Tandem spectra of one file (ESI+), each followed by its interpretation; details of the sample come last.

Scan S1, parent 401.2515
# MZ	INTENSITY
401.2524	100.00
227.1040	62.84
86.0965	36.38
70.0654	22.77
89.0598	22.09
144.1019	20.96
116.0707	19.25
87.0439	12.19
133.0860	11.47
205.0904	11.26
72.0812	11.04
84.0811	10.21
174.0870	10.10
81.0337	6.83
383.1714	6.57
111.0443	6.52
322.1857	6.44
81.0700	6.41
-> Fragments with one fitting formula: 174.0870 C6H12N3O3+, 144.1019 C7H14NO2+, 116.0707 C5H10NO2+, 111.0443 C6H7O2+, 89.0598 C4H9O2+, 87.0439 C4H7O2+, 86.0965 C5H12N+, 84.0811 C5H10N+, 81.0700 C6H9+, 81.0337 C5H5O+, 72.0812 C4H10N+, 70.0654 C4H8N+. No formula scored well. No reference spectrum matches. Observed at 152 s.

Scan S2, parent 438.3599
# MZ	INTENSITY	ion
160.0968	100.00	C7H14NO3+
87.0441	50.68	C4H7O2+
114.0913	48.63	C6H12NO+
132.1018	11.82	C6H14NO2+
86.0964	6.70	C5H12N+
72.0810	6.61	C4H10N+
227.2005	5.56	C14H27O2+
438.3574	3.38	C26H48NO4+ precursor
89.0596	3.09
161.1004	2.98
71.0857	2.67
57.0703	2.64
85.1012	2.43
133.0860	1.50
392.3515	1.28
115.0945	1.21
81.0700	1.20
95.0854	1.14
-> C26H48NO4+; most likely C26H47NO4 as [M+H]+. No structure assigned. Likely class: Carboxylic acids and derivatives. Observed at 411 s.

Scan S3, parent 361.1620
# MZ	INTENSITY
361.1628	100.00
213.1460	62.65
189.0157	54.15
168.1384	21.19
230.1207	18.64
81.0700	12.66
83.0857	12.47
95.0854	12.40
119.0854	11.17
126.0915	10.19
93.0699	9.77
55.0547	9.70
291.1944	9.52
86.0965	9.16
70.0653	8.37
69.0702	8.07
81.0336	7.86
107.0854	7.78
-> Fragments with one fitting formula: 168.1384 C10H18NO+, 126.0915 C7H12NO+, 119.0854 C9H11+, 107.0854 C8H11+, 95.0854 C7H11+, 93.0699 C7H9+, 86.0965 C5H12N+, 83.0857 C6H11+, 81.0700 C6H9+, 81.0336 C5H5O+, 70.0653 C4H8N+, 69.0702 C5H9+, 55.0547 C4H7+. No formula scored well. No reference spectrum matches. Observed at 232 s.

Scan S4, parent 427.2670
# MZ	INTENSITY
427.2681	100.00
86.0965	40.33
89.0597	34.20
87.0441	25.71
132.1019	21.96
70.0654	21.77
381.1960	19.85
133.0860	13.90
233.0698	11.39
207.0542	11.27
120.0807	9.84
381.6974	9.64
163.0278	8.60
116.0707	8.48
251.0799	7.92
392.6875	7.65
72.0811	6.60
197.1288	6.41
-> Fragments with one fitting formula: 132.1019 C6H14NO2+, 120.0807 C8H10N+, 116.0707 C5H10NO2+, 89.0597 C4H9O2+, 87.0441 C4H7O2+, 86.0965 C5H12N+, 72.0811 C4H10N+, 70.0654 C4H8N+. No formula scored well. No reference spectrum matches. Observed at 194 s.

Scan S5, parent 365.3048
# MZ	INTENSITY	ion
347.2584	100.00
193.1222	78.56	C12H17O2+
95.0854	63.09	C7H11+
81.0700	61.52	C6H9+
135.1168	52.20	C10H15+
67.0545	43.55	C5H7+
121.1012	37.28	C9H13+
109.1012	33.37	C8H13+
69.0702	33.13	C5H9+
107.0855	31.18	C8H11+
93.0699	30.76	C7H9+
83.0856	21.64	C6H11+
79.0542	20.21	C6H7+
217.1432	18.54
171.1376	15.41	C10H19O2+
97.0647	15.00	C6H9O+
97.1013	13.98	C7H13+
179.1438	13.60	C12H19O+
-> Tentative composition C23H41O3+. Observed at 448 s.

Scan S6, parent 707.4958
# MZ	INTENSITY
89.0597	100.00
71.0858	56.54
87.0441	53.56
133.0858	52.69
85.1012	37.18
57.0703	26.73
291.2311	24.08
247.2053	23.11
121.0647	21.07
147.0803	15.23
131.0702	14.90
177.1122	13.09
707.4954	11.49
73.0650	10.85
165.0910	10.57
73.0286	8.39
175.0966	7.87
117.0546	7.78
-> Fragments with one fitting formula: 131.0702 C6H11O3+, 117.0546 C5H9O3+, 89.0597 C4H9O2+, 87.0441 C4H7O2+, 85.1012 C6H13+, 73.0650 C4H9O+, 73.0286 C3H5O2+, 71.0858 C5H11+, 57.0703 C4H9+. Tentative formulas, best first: C36H72N2O9P+ (score 0.14, explains 100%); C37H71O12+ (score 0.12, explains 94%). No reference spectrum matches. Observed at 425 s.

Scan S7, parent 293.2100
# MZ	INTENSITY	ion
293.2105	100.00	C18H29O3+ precursor
169.0536	11.20
187.0641	10.36
81.0700	4.34	C6H9+
95.0856	4.26	C7H11+
67.0545	3.70	C5H7+
137.0460	3.64
69.0702	3.27	C5H9+
151.1118	3.08	C10H15O+
56.9652	3.05
275.1998	3.03	C18H27O2+ (H2O lost)
247.1215	2.97
109.1013	2.96	C8H13+
95.0492	2.87	C6H7O+
93.0700	2.82	C7H9+
71.0857	2.78	C5H11+
107.0858	2.52	C8H11+
128.1074	2.34
-> Ion formula C18H29O3+; adduct and structure open. Observed at 346 s.

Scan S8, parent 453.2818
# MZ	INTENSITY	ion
453.2817	100.00	C23H42NaO7+ precursor
393.2611	24.94	C21H38NaO5+ (C2H4O2 lost)
110.0712	3.85
394.2646	2.61
156.0765	1.44
393.1537	1.41
131.0854	1.29	C10H11+
95.0855	1.28	C7H11+
365.2844	1.25
81.0700	1.21	C6H9+
180.1016	1.15
145.1012	1.15	C11H13+
383.2944	0.99
351.2500	0.95
89.0598	0.88
173.0959	0.86
375.2496	0.81
295.1517	0.73
-> Tentative composition C23H42NaO7+. Observed at 269 s.

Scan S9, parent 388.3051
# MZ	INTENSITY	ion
89.0597	100.00
133.0858	57.81
325.2524	37.96
147.1167	28.22	C11H15+
371.2640	24.41
317.2488	18.36	C21H33O2+ (H9NO3 lost)
353.2478	15.80
193.1221	15.69	C12H17O2+
87.0441	15.36	C4H7O2+
145.1010	14.31	C11H13+
177.1124	14.05
81.0335	13.57	C5H5O+
81.0700	13.15	C6H9+
95.0854	10.19	C7H11+
133.1004	9.67
121.1011	9.64	C9H13+
93.0699	9.61	C7H9+
371.2243	9.06
-> Tentative composition C21H42NO5+. Observed at 292 s.

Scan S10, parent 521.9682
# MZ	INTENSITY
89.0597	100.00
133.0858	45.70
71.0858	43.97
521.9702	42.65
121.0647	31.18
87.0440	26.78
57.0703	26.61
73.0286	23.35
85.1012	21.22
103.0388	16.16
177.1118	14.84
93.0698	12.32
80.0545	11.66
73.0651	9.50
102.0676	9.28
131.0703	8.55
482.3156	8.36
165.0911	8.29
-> Fragments with one fitting formula: 131.0703 C6H11O3+, 103.0388 C4H7O3+, 93.0698 C7H9+, 89.0597 C4H9O2+, 87.0440 C4H7O2+, 85.1012 C6H13+, 73.0651 C4H9O+, 73.0286 C3H5O2+, 71.0858 C5H11+, 57.0703 C4H9+. No formula scored well. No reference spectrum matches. Observed at 394 s.

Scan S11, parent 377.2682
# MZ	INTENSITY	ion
217.1950	100.00	C16H25+
67.0545	37.06	C5H7+
81.0699	33.94	C6H9+
103.0388	32.15	C4H7O3+
133.1010	28.49
147.1167	27.44	C11H15+
161.1323	27.34	C12H17+
243.2104	27.20	C18H27+
85.0284	24.06	C4H5O2+
95.0854	23.17	C7H11+
135.1166	21.86	C10H15+
121.1010	21.84	C9H13+
83.0855	21.04	C6H11+
91.0541	21.03	C7H7+
93.0698	20.06	C7H9+
281.2256	19.76	C21H29+ (H9NaO4 lost)
159.1167	19.52	C12H15+
299.2361	16.37
-> Tentative composition C21H38NaO4+. Observed at 365 s.

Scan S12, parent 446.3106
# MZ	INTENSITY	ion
401.1669	100.00
149.0961	39.87	C10H13O+
249.1846	29.52
419.1771	22.11
95.0855	19.82	C7H11+
383.1560	19.71
81.0700	19.21	C6H9+
121.1011	17.22	C9H13+
81.0336	16.71	C5H5O+
109.1012	15.44	C8H13+
93.0699	13.94	C7H9+
189.1638	13.50	C14H21+
133.1011	13.07
107.0855	12.98	C8H11+
71.0858	12.05	C5H11+
135.1167	11.87	C10H15+
147.1168	11.36	C11H15+
67.0545	11.30	C5H7+
-> Tentative composition C23H44NO7+. Observed at 352 s.

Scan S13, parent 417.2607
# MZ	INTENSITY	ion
417.2610	100.00	C20H42KO6+ precursor
357.2399	18.80	C18H38KO4+ (C2H4O2 lost)
69.0338	4.79	C4H5O+
95.0855	3.91	C7H11+
81.0700	2.97	C6H9+
315.2287	2.95
121.1012	2.57	C9H13+
221.1897	2.45	C15H25O+
107.0854	2.25	C8H11+
358.2430	2.15
109.1010	2.11	C8H13+
89.0597	1.99	C4H9O2+
135.1166	1.81	C10H15+
67.0544	1.71	C5H7+
93.0697	1.65	C7H9+
149.1325	1.50	C11H17+
177.1273	1.22	C12H17O+
281.2104	1.16	C17H29O3+
-> C20H42KO6+; most likely C20H42O6 as [M+K]+. No structure assigned. Likely class: Organooxygen compounds. This ion alone may not settle the call. Observed at 362 s.

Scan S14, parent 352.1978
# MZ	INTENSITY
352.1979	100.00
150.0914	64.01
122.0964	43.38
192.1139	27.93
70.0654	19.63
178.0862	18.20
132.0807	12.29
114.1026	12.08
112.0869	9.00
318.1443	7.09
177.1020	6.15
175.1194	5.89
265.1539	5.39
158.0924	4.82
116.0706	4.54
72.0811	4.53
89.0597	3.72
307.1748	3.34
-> Fragments with one fitting formula: 150.0914 C9H12NO+, 132.0807 C9H10N+, 122.0964 C8H12N+, 116.0706 C5H10NO2+, 89.0597 C4H9O2+, 72.0811 C4H10N+, 70.0654 C4H8N+. No formula scored well. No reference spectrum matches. Observed at 175 s.

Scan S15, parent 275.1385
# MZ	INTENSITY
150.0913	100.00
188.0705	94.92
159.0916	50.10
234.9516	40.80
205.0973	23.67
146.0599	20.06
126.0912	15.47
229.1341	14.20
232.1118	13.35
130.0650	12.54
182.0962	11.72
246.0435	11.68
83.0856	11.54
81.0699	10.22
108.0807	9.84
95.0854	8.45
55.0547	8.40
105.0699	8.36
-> Mass differences fit CH2O2 to 229.1341. Tentative formulas, best first: C15H19N2O3+ (score 0.86, explains 82%). If right, neutral C15H18N2O3, [M+H]+. If C15H19N2O3+: assigned ions: 229.1341 C14H17N2O+, 205.0973 C11H13N2O2+, 188.0705 C11H10NO2+, 182.0962 C13H12N+, 159.0916 C10H11N2+, 150.0913 C9H12NO+, 146.0599 C9H8NO+, 130.0650 C9H8N+, 126.0912 C7H12NO+, 108.0807 C7H10N+, 105.0699 C8H9+, 95.0854 C7H11+, 83.0856 C6H11+, 81.0699 C6H9+, 55.0547 C4H7+. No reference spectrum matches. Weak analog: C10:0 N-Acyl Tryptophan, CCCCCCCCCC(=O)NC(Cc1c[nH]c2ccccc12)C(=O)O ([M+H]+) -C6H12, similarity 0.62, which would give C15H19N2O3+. Observed at 217 s.

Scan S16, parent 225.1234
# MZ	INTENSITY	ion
225.1239	100.00	C11H17N2O3+ precursor
181.1335	95.75	C10H17N2O+ (CO2 lost)
184.9693	45.43
139.0866	42.16	C7H11N2O+ (C4H6O2 lost)
138.0788	11.60	C7H10N2O+•
56.9652	8.80
207.1133	8.10	C11H15N2O2+ (H2O lost)
161.0964	7.89
174.9848	6.42
179.1197	6.37
119.0855	5.52	C9H11+
179.1041	5.06
125.0707	4.90	C6H9N2O+
182.1368	4.51
84.9598	4.38
105.0700	4.03	C8H9+
182.0689	3.82
70.0653	3.71
-> C11H17N2O3+; most likely C11H16N2O3 as [M+H]+. No structure assigned. Observed at 161 s.

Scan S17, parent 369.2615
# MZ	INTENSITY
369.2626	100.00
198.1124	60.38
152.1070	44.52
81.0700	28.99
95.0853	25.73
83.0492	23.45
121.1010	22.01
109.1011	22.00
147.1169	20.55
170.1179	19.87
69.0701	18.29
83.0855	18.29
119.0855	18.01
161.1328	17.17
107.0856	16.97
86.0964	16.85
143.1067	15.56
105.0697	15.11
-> Fragments with one fitting formula: 161.1328 C12H17+, 152.1070 C9H14NO+, 147.1169 C11H15+, 143.1067 C8H15O2+, 121.1010 C9H13+, 119.0855 C9H11+, 109.1011 C8H13+, 107.0856 C8H11+, 105.0697 C8H9+, 95.0853 C7H11+, 86.0964 C5H12N+, 83.0855 C6H11+, 83.0492 C5H7O+, 81.0700 C6H9+, 69.0701 C5H9+. No formula scored well. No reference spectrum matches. Observed at 254 s.

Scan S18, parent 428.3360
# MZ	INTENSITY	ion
228.1958	100.00	C13H26NO2+
182.1903	26.32	C12H24N+
86.0965	9.17	C5H12N+
242.2115	7.52	C14H28NO2+
229.1991	7.09
411.2900	7.01
99.0804	6.75	C6H11O+
81.0336	6.27	C5H5O+
71.0858	5.49	C5H11+
286.1921	5.35
135.1168	5.21	C10H15+
109.1012	4.58	C8H13+
81.0700	4.43	C6H9+
172.1327	3.77
133.1011	3.52
315.2318	3.39
107.0491	3.17
393.2759	3.06
-> Tentative composition C24H46NO5+. Observed at 312 s.

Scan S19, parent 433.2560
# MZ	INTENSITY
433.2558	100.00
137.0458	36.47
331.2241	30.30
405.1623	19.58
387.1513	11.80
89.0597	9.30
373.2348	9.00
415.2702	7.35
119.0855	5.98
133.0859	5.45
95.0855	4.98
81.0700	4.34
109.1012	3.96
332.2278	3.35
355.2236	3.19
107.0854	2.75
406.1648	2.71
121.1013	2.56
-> Mass differences fit C2H4O2 to 373.2348. Fragments with one fitting formula: 121.1013 C9H13+, 119.0855 C9H11+, 109.1012 C8H13+, 107.0854 C8H11+, 95.0855 C7H11+, 89.0597 C4H9O2+, 81.0700 C6H9+. No formula scored well. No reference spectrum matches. Observed at 314 s.

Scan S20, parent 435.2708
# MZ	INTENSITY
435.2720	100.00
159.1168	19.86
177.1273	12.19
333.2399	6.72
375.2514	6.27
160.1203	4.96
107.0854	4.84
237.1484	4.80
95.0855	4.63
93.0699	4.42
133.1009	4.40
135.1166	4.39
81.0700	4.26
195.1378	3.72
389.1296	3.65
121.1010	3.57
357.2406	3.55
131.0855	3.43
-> Mass differences fit C2H4O2 to 375.2514. Fragments with one fitting formula: 159.1168 C12H15+, 135.1166 C10H15+, 131.0855 C10H11+, 121.1010 C9H13+, 107.0854 C8H11+, 95.0855 C7H11+, 93.0699 C7H9+, 81.0700 C6H9+. No formula scored well. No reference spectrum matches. Observed at 298 s.

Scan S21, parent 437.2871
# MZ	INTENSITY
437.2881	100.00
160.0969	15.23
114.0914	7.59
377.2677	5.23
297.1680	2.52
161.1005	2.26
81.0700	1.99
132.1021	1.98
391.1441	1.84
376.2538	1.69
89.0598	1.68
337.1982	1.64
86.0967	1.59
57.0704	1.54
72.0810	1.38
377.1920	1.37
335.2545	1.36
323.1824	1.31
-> Mass differences fit C2H4O2 to 377.2677. Fragments with one fitting formula: 160.0969 C7H14NO3+, 132.1021 C6H14NO2+, 114.0914 C6H12NO+, 89.0598 C4H9O2+, 86.0967 C5H12N+, 81.0700 C6H9+, 72.0810 C4H10N+, 57.0704 C4H9+. No formula scored well. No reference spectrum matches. Observed at 334 s.

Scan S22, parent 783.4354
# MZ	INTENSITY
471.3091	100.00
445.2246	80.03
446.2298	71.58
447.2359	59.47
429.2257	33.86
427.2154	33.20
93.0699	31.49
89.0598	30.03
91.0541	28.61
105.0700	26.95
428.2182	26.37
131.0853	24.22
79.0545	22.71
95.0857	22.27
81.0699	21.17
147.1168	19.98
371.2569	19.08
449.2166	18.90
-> Fragments with one fitting formula: 147.1168 C11H15+, 131.0853 C10H11+, 105.0700 C8H9+, 95.0857 C7H11+, 93.0699 C7H9+, 91.0541 C7H7+, 89.0598 C4H9O2+, 81.0699 C6H9+, 79.0545 C6H7+. No formula scored well. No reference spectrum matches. Observed at 323 s.

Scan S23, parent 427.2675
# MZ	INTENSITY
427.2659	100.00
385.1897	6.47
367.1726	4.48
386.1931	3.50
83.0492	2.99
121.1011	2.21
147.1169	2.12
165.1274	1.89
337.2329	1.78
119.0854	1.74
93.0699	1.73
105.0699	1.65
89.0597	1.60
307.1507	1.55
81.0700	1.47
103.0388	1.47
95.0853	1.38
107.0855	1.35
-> Fragments with one fitting formula: 165.1274 C11H17O+, 147.1169 C11H15+, 121.1011 C9H13+, 119.0854 C9H11+, 107.0855 C8H11+, 105.0699 C8H9+, 103.0388 C4H7O3+, 95.0853 C7H11+, 93.0699 C7H9+, 89.0597 C4H9O2+, 83.0492 C5H7O+, 81.0700 C6H9+. No formula scored well. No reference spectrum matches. Observed at 255 s.

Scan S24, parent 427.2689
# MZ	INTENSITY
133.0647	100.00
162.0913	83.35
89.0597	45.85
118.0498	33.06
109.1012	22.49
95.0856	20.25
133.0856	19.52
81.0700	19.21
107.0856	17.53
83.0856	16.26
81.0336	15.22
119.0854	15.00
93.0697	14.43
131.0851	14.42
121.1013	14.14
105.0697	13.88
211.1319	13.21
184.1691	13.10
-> Fragments with one fitting formula: 131.0851 C10H11+, 121.1013 C9H13+, 119.0854 C9H11+, 118.0498 C4H8NO3+, 109.1012 C8H13+, 107.0856 C8H11+, 105.0697 C8H9+, 95.0856 C7H11+, 93.0697 C7H9+, 89.0597 C4H9O2+, 83.0856 C6H11+, 81.0700 C6H9+, 81.0336 C5H5O+. No formula scored well. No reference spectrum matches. Observed at 276 s.

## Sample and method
Source: Homo sapiens
Acquired on: Q Exactive
Study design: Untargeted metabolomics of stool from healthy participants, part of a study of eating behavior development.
Material: stool
Extract: ethanol-water (9:1)
Method: C18 RP-UHPLC, Q Exactive, positive mode
Clinical group: healthy
Title: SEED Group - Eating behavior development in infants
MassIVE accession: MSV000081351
